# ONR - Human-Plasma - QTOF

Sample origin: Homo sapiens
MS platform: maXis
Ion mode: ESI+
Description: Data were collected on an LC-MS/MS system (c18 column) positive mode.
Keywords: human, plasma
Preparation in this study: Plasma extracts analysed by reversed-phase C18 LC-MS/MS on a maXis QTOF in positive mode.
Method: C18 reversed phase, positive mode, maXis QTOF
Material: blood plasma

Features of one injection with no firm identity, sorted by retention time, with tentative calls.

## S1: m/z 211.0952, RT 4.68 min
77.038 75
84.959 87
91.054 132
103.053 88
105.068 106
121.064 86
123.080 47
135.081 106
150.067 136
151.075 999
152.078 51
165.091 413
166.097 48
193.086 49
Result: Low-mass fragments fit 135.081 C9H11O+, 91.054 C7H7+. No formula scored well. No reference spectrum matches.

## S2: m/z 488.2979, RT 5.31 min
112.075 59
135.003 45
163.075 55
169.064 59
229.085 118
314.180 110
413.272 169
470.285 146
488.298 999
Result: Best ion formula, uncertain: C26H43NNaO6+.

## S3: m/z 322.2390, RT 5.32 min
122.062 35
123.067 55
136.078 49
150.092 17
179.132 72
192.143 43
262.217 101 C17H28NO+ (loss of C2H4O2)
290.211 481 C18H28NO2+ (loss of CH4O)
291.220 52 C18H29NO2+•
322.238 999 precursor
Result: Tentatively methyl 12-(5-hydroxy-6-methyl-2-pyridinyl)dodecanoate, COC(=O)CCCCCCCCCCCc1ccc(O)c(C)n1 or a related isomer (C19H31NO3, [M+H]+). Confidence 0.51.
Chance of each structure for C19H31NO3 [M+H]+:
- methyl 12-(5-hydroxy-6-methyl-2-pyridinyl)dodecanoate, COC(=O)CCCCCCCCCCCc1ccc(O)c(C)n1: 0.27
- not listed: 0.73

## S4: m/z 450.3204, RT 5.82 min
147.117 144 C11H15+
149.133 168 C11H17+
161.133 196 C12H17+
163.112 139 C11H15O+
177.129 156
201.165 298
213.166 134
215.180 278 C16H23+
321.257 365
322.264 179
339.270 490 C24H35O+
340.273 243
414.301 999 C26H40NO3+ (loss of 2 H2O)
415.301 204
Result: [M+H]+ of C26H43NO5; probably Glycoursodeoxycholic acid, CC(CCC(=O)NCC(=O)O)C1CCC2C3C(O)CC4CC(O)CCC4(C)C3CCC12C or a near isomer. Likely class: Steroids and steroid derivatives. This scan alone may not settle the call. Confidence 0.71.

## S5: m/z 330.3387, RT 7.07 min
91.053 52
102.089 73
106.086 50 C4H12NO2+
312.327 145 C20H42NO+ (loss of H2O)
330.338 999 precursor
Result: The ion is C20H44NO2+. This scan alone may not settle the call. Confidence 0.91.
Chance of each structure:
- N,N-dimethyl-Safingol, CCCCCCCCCCCCCCCC(O)C(CO)N(C)C as [M+H]+: 0.09
- eicosanoate, CCCCCCCCCCCCCCCCCCCC(=O)O as [M+NH4]+: 0.06
- not listed: 0.85

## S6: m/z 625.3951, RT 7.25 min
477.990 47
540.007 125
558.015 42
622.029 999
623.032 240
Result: Best ion formula, uncertain: C34H57O10+. This spectrum alone may not be enough to confirm it. Much of the strong signal is not assigned to this ion.

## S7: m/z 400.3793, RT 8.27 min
283.270 36
311.296 999 C20H39O2+ (loss of C4H11NO)
312.299 200
313.298 46
400.378 65 precursor
Result: Best ion formula, uncertain: C24H50NO3+. Confidence 0.86.
Chance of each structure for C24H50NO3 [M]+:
- 2-hydroxyethyl-dimethyl-(2-octadecanoyloxyethyl)azanium, CCCCCCCCCCCCCCCCCC(=O)OCC[N+](C)(C)CCO: 0.45
- not listed: 0.55

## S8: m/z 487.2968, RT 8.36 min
263.049 277
264.057 70
319.109 891 C17H20O4P+
320.113 119
375.173 999 C21H28O4P+
376.176 406
394.181 51
431.241 68
451.301 85
485.114 67
Result: [M+H]+ of C29H43O4P; best candidate, uncertain: CC(C)(C)c1cc2c(c(C(C)(C)C)c1)OP(=O)(O)Oc1c(cc(C(C)(C)C)cc1C(C)(C)C)C2. Likely class: Organic phosphoric acids and derivatives. Confidence 0.58.
Chance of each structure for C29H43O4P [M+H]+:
- CC(C)(C)c1cc2c(c(C(C)(C)C)c1)OP(=O)(O)Oc1c(cc(C(C)(C)C)cc1C(C)(C)C)C2: 0.58
- not listed: 0.42

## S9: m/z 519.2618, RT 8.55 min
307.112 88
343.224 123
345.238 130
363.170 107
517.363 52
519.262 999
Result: Best ion formula, uncertain: C32H36N2NaO3+. Another ion of the same compound would help confirm this.

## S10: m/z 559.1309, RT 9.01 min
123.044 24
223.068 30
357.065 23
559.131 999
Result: Reads as siloxane background ion. This scan alone may not settle the call. Confidence 0.93.

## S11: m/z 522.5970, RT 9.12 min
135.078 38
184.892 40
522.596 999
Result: Best ion formula, uncertain: C36H76N+. This scan alone may not settle the call.

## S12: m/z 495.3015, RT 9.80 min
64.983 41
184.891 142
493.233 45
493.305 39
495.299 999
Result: Best ion formula, uncertain: C33H39N2O2+. This scan alone may not settle the call.

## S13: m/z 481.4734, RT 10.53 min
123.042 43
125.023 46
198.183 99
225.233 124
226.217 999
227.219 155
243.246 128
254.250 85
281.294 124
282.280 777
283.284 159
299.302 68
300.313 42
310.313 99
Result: Formula candidates: C30H61N2O2+ 0.26. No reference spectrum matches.

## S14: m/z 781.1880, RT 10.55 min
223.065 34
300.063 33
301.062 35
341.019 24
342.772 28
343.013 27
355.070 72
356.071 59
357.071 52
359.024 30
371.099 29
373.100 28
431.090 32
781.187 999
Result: Reads as siloxane background ion. This scan alone may not settle the call. Confidence 0.93.

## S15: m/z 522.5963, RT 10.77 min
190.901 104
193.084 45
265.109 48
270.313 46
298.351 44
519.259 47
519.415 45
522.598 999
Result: Best ion formula, uncertain: C36H76N+. This scan alone may not settle the call.
